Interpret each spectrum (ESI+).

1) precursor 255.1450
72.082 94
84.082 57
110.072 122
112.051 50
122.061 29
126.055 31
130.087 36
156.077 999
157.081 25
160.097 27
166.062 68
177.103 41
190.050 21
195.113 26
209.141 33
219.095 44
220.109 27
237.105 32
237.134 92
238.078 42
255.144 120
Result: Tentatively valylhistidine, CC(C)C(N)C(=O)NC(Cc1cnc[nH]1)C(=O)O or a related isomer (C11H18N4O3, [M+H]+). Class: Carboxylic acids and derivatives. Confidence 0.64. It comes off at 1.5 min.
Candidates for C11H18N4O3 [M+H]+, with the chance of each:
- valylhistidine, CC(C)C(N)C(=O)NC(Cc1cnc[nH]1)C(=O)O (0.64)
- none of these (0.36)
Peaks:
- m/z 72.082 C4H10N+
- m/z 84.082 C5H10N+
- m/z 110.072 C5H8N3+
- m/z 112.051 C4H6N3O+
- m/z 156.077 C6H10N3O2+ loss of C5H9NO
- m/z 166.062 C7H8N3O2+ loss of C4H11NO
- m/z 177.103 C10H13N2O+ loss of CH6N2O2
- m/z 255.144 C11H19N4O3+ (precursor)

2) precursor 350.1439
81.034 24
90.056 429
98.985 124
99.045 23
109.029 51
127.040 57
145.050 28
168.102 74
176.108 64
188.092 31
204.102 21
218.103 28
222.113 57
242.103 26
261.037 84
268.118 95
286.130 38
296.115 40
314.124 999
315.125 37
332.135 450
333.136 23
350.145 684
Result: Best ion formula, uncertain: C14H24NO9+. Confidence 0.72. It comes off at 1.5 min.
Peaks:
- m/z 90.056 C3H8NO2+
- m/z 109.029 C6H5O2+
- m/z 127.040 C6H7O3+
- m/z 168.102 C9H14NO2+
- m/z 176.108 C11H14NO+
- m/z 222.113 C12H16NO3+
- m/z 268.118 C13H18NO5+ loss of CH6O4
- m/z 314.124 C14H20NO7+ loss of 2 H2O
- m/z 332.135 C14H22NO8+ loss of H2O
- m/z 350.145 C14H24NO9+ (precursor)

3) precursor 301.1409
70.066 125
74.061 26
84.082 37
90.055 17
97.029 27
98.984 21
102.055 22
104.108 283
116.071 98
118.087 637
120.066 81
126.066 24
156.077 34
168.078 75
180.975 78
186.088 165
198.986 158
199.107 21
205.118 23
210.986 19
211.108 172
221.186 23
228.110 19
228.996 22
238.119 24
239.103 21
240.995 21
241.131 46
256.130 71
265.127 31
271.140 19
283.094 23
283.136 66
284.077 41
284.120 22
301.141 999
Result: Fragments with one fitting formula: 156.077 C6H10N3O2+, 120.066 C4H10NO3+, 118.087 C5H12NO2+, 116.071 C5H10NO2+, 104.108 C5H14NO+, 70.066 C4H8N+. Often a marker: 104.108 (choline), 70.066 (proline immonium); isomers are possible. It comes off at 1.5 min.

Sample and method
Source given for the study: cereal vinegar sediment (food)
MS platform: Q Exactive HF-X
Preparation in this study: 100 mg sediment extracted with 80% methanol containing 2-chlorophenylalanine, bead grinding, ultrasonication, centrifugation, 0.22 um filtration. Vanquish UHPLC, HSS T3 column, Q Exactive HF-X, positive mode, DDA HCD.
Extract: 80% methanol
Method: positive mode, HSS T3, Q Exactive HF-X
Material: cereal vinegar sediment
Study: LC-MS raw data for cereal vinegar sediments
